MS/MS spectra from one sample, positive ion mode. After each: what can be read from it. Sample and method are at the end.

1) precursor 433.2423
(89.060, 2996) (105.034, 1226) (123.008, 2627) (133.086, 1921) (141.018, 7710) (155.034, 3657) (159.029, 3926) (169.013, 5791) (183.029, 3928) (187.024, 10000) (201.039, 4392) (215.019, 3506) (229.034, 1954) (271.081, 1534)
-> Ion C21H37O9+, likely [M+H]+ of C21H36O9; structure open. Likely class: Carboxylic acids and derivatives. Observed at 4.6 min.
Assigned peaks: 89.060: C4H9O2+ | 105.034: C7H5O+ | 133.086: C6H13O3+ | 141.018: C6H5O4+ | 155.034: C7H7O4+ | 159.029: C6H7O5+ | 169.013: C7H5O5+ | 183.029: C8H7O5+ | 187.024: C7H7O6+ | 201.039: C8H9O6+ | 215.019: C8H7O7+ | 229.034: C9H9O7+

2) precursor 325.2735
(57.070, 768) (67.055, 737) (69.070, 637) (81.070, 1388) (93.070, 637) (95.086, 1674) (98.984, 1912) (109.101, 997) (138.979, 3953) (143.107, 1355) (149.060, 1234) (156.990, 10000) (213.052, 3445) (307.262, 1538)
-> Ion C20H37O3+, likely [M+H]+ of C20H36O3; structure open. Much of the strong signal is not assigned to this ion. Observed at 4.3 min.

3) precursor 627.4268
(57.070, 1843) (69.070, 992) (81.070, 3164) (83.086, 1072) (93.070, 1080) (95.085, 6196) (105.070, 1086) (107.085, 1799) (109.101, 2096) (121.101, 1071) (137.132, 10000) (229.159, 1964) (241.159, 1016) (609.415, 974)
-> Ion formula probably C38H59O7+. Observed at 4.2 min.
Assigned peaks: 57.070: C4H9+ | 69.070: C5H9+ | 81.070: C6H9+ | 83.086: C6H11+ | 93.070: C7H9+ | 95.085: C7H11+ | 105.070: C8H9+ | 107.085: C8H11+ | 109.101: C8H13+ | 121.101: C9H13+ | 137.132: C10H17+ | 229.159: C16H21O+ | 241.159: C17H21O+ | 609.415: C38H57O6+

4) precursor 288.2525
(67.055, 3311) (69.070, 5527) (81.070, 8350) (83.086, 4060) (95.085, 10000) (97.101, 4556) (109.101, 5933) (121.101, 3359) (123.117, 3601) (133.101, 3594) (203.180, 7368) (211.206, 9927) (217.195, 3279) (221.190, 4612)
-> Ion C16H34NO3+, likely [M+NH4]+ of C16H30O3; structure open. Observed at 4.1 min.
Assigned peaks: 67.055: C5H7+ | 69.070: C5H9+ | 81.070: C6H9+ | 83.086: C6H11+ | 95.085: C7H11+ | 97.101: C7H13+ | 109.101: C8H13+ | 121.101: C9H13+ | 123.117: C9H15+ | 133.101: C10H13+ | 203.180: C15H23+ | 211.206: C14H27O+ | 217.195: C16H25+ | 221.190: C15H25O+

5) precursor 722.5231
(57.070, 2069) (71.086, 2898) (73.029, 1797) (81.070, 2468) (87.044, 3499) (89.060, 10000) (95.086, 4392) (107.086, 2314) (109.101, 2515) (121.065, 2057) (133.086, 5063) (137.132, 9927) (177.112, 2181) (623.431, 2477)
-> Small ions: 137.132 C10H17+, 133.086 C6H13O3+, 121.065 C8H9O+, 109.101 C8H13+, 107.086 C8H11+, 95.086 C7H11+, 89.060 C4H9O2+, 87.044 C4H7O2+, 81.070 C6H9+, 73.029 C3H5O2+, 71.086 C5H11+, 57.070 C4H9+. Often a marker: 133.086 (polyethylene glycol unit), 89.060 (polyethylene glycol unit); isomers are possible. Observed at 4.4 min.

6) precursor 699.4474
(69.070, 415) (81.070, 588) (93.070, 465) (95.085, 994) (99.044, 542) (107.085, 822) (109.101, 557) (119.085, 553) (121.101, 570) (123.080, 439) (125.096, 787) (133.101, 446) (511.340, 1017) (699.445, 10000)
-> Small ions: 133.101 C10H13+, 125.096 C8H13O+, 123.080 C8H11O+, 121.101 C9H13+, 119.085 C9H11+, 109.101 C8H13+, 107.085 C8H11+, 99.044 C5H7O2+, 95.085 C7H11+, 93.070 C7H9+, 81.070 C6H9+, 69.070 C5H9+. Candidate ion formulas, none certain: C41H63O9+ (score 0.31, explains 100%). Observed at 4.4 min.

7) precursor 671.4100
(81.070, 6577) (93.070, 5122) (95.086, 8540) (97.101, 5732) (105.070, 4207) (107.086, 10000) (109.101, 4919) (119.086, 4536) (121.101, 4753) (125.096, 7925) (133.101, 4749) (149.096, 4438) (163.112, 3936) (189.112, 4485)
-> Small ions: 163.112 C11H15O+, 149.096 C10H13O+, 133.101 C10H13+, 125.096 C8H13O+, 121.101 C9H13+, 119.086 C9H11+, 109.101 C8H13+, 107.086 C8H11+, 105.070 C8H9+, 97.101 C7H13+, 95.086 C7H11+, 93.070 C7H9+, 81.070 C6H9+. Candidate ion formulas, none certain: C34H59N2O11+ (score 0.21, explains 100%); C46H55O4+ (score 0.13, explains 100%). Observed at 4.3 min.

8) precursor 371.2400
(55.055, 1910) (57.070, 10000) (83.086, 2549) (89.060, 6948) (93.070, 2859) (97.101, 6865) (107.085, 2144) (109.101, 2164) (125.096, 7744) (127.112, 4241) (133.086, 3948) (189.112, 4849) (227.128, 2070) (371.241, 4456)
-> Ion formula probably C20H35O6+. Observed at 4.0 min.
Assigned peaks: 55.055: C4H7+ | 57.070: C4H9+ | 83.086: C6H11+ | 89.060: C4H9O2+ | 93.070: C7H9+ | 97.101: C7H13+ | 107.085: C8H11+ | 109.101: C8H13+ | 125.096: C8H13O+ | 127.112: C8H15O+ | 133.086: C6H13O3+ | 189.112: C9H17O4+ | 227.128: C12H19O4+ | 371.241: C20H35O6+ precursor

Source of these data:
Source given for the study: environmental samples
Acquired on: Q Exactive
Preparation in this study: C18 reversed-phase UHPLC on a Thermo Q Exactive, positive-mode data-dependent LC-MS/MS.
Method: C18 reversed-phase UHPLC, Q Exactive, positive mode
Data set: EMP 500 Metabolomics
Accession: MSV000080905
